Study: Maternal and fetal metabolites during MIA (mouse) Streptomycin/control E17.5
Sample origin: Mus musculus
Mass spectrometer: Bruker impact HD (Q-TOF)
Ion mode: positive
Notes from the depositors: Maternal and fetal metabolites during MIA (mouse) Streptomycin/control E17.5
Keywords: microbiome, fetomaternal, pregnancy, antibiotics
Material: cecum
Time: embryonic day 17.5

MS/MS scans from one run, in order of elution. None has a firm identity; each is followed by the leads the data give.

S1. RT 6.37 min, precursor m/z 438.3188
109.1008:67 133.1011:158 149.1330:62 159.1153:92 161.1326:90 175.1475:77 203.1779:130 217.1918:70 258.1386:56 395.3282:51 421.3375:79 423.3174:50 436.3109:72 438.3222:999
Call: Best ion formula, uncertain: C25H44NO5+. This scan alone may not settle the call.

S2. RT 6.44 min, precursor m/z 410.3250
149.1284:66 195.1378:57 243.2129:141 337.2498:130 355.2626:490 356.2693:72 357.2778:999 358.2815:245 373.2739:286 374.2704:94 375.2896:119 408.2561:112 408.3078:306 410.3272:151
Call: Best ion formula, uncertain: C24H44NO4+. This scan alone may not settle the call.

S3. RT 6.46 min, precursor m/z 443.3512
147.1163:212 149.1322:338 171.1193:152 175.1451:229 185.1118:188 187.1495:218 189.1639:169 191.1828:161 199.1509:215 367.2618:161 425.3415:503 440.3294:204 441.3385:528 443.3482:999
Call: The ion is C29H47O3+.

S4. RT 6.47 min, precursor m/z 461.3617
159.1174:361[C12H15+] 163.1486:271[C12H19+] 175.1492:282[C13H19+] 177.1635:361[C13H21+] 187.1461:286 199.1450:249 207.1717:328 367.3007:833[C26H39O+] 368.3089:352 407.3294:359[C29H43O+] 425.3394:877[C29H45O2+] 443.3506:999[C29H47O3+] 444.3550:315 459.3429:321
Call: Ion C29H49O4+, likely [M+H]+ of C29H48O4; structure open.

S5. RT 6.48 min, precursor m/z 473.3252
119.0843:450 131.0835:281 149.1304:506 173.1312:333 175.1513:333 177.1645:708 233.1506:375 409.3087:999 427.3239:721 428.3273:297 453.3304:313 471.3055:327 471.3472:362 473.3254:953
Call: Best ion formula, uncertain: C29H45O5+.

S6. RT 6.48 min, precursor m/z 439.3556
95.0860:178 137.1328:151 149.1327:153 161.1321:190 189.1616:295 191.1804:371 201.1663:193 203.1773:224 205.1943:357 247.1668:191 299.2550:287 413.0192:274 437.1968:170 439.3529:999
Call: Fragments with one fitting formula: 149.1327 C11H17+, 137.1328 C10H17+, 95.0860 C7H11+.

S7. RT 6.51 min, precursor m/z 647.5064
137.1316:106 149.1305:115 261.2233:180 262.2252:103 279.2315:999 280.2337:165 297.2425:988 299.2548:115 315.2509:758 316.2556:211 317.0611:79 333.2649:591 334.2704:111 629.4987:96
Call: No annotation.

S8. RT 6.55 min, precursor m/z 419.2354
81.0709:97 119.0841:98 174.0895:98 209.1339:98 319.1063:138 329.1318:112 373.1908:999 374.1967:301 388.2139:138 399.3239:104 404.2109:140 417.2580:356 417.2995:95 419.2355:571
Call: Losses from the precursor: C2H6O to 373.1908. Fragments with one fitting formula: 81.0709 C6H9+.

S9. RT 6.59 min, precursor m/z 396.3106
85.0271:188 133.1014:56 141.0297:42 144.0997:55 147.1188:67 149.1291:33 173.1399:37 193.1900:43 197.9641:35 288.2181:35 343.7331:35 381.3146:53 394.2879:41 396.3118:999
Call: Best ion formula, uncertain: C23H42NO4+.

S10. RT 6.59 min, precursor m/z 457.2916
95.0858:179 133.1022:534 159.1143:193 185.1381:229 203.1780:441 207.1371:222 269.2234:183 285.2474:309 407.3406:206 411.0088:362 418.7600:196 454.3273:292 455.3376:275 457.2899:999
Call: Fragments with one fitting formula: 133.1022 C10H13+, 95.0858 C7H11+.

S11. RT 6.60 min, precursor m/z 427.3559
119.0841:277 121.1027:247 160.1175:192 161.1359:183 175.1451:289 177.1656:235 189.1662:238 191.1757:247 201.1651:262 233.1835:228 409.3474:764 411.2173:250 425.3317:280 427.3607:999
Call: Best ion formula, uncertain: C29H47O2+. Much of the strong signal is not assigned to this ion.

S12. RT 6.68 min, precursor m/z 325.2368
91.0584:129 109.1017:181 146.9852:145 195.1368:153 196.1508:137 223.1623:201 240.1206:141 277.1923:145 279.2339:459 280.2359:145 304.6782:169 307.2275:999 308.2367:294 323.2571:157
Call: Tentative formulas, best first: C19H33O4+, score 0.91. If right, neutral C19H32O4, [M+H]+. If C19H33O4+: fragment formulas: 307.2275 C19H31O3+, 279.2339 C18H31O2+, 195.1368 C12H19O2+, 109.1017 C8H13+. Losses from the precursor: H2O to 307.2275.

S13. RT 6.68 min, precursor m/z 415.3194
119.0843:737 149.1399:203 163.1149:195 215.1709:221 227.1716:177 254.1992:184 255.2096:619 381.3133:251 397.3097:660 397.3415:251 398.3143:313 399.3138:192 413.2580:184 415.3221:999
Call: Best ion formula, uncertain: C27H43O3+.

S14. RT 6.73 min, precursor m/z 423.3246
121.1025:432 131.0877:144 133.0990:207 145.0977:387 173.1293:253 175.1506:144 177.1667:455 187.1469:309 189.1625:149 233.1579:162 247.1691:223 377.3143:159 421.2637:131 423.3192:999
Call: Fragments with one fitting formula: 121.1025 C9H13+.

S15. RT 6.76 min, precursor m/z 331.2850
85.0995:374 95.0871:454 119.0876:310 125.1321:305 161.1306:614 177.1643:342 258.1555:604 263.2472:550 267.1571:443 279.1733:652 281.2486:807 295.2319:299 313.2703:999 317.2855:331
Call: Best ion formula, uncertain: C19H39O4+. Much of the strong signal is not assigned to this ion.

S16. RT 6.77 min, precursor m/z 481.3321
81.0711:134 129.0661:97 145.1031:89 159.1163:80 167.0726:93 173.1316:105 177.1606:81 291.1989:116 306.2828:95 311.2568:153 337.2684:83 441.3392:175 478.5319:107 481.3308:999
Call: The ion is C29H46NaO4+. Another ion of the same compound would help confirm this.

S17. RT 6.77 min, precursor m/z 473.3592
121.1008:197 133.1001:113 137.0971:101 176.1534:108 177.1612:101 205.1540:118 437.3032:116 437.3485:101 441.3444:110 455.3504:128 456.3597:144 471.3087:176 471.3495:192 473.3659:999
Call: The ion is C30H49O4+. This scan alone may not settle the call.

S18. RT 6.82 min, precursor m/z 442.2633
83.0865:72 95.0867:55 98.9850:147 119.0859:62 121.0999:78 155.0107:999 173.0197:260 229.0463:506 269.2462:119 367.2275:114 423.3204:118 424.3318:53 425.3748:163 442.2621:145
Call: Fragments with one fitting formula: 119.0859 C9H11+, 95.0867 C7H11+, 83.0865 C6H11+.

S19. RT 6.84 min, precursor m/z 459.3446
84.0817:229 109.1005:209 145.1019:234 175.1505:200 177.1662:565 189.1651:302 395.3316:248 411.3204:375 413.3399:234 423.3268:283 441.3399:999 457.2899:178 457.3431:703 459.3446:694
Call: Losses from the precursor: CH2O2 to 413.3399. Fragments with one fitting formula: 145.1019 C11H13+, 84.0817 C5H10N+. Possible markers: 84.0817 (lysine or pipecolate immonium).

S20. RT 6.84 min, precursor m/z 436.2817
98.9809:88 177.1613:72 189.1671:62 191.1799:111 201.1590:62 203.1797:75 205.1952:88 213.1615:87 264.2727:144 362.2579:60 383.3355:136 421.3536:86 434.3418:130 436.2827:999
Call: Best ion formula, uncertain: C21H43NO6P+. This scan alone may not settle the call.

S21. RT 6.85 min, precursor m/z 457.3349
145.1020:176[C11H13+] 147.1166:216[C11H15+] 149.0970:439[C10H13O+] 173.1317:161[C13H17+] 175.1474:177[C13H19+] 177.1641:396[C13H21+] 185.1337:177[C14H17+] 187.1452:157 189.1649:189[C14H21+] 393.3170:172[C28H41O+] 411.3283:347[C28H43O2+] 439.3213:340[C29H43O3+] 455.3126:349 457.3326:999[C29H45O4+ (precursor)]
Call: Ion C29H45O4+, likely [M+H]+ of C29H44O4; structure open.
Possible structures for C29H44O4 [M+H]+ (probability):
30-Norhederagenin, C=C1CCC2(C(=O)O)CCC3(C)C(=CCC4C5(C)CCC(O)C(C)(CO)C5CCC43C)C2C1: 0.11
CC(C)=CCCC1=C2C(CC3(C)C2CC(O)C2C4(C)CCC(O)C(C)C4CCC23C)OC1=O: 0.04
something else: 0.85

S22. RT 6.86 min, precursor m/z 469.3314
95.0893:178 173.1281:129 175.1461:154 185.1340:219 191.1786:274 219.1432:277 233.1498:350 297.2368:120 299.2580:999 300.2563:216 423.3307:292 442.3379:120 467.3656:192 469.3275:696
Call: Best ion formula, uncertain: C30H45O4+.

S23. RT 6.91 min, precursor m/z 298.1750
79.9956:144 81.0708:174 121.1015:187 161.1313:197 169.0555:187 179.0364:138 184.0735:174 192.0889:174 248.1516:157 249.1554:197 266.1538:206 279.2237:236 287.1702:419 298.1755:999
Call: Fragments with one fitting formula: 121.1015 C9H13+, 81.0708 C6H9+.

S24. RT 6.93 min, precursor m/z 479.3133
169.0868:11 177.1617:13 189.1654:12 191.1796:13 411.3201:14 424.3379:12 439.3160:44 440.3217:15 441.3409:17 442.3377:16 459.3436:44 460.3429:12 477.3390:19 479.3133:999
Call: The ion is C29H44NaO4+. Another ion of the same compound would help confirm this.

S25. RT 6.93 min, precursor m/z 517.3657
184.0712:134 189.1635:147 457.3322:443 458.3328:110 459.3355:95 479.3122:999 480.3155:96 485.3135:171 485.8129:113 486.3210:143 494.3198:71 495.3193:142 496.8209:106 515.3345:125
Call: Losses from the precursor: CH5N to 486.3210.

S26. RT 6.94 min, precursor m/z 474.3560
119.0863:73[C9H11+] 149.0949:116[C10H13O+] 173.1312:97[C13H17+] 175.1481:79[C13H19+] 187.1465:97 193.1590:99[C13H21O+] 409.3065:89 411.3237:161[C28H43O2+] 425.3101:76 457.3343:999[C29H45O4+] 458.3324:274 459.3412:90 471.3142:93 472.3132:89
Call: Best ion formula, uncertain: C29H48NO4+.

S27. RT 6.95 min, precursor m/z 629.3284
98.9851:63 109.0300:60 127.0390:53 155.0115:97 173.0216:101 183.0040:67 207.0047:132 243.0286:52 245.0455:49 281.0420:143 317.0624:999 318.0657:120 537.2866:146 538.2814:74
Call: Tentative formulas, best first: C28H54O13P+, score 0.29.

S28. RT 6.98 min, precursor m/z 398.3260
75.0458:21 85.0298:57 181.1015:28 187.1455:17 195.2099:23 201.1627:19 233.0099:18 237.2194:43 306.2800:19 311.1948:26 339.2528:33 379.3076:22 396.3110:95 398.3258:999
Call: Best ion formula, uncertain: C23H44NO4+.

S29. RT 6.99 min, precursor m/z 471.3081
135.0848:117 145.1012:106[C11H13+] 155.0116:193 173.1349:179 185.1349:102 191.1456:126 299.2600:999[C18H35O3+] 300.2581:161 379.2961:114 407.2970:299[C28H39O2+] 425.3073:837[C28H41O3+] 426.3024:126 469.2822:117 471.3134:667[C29H43O5+ (precursor)]
Call: The ion is C29H43O5+. This scan alone may not settle the call.
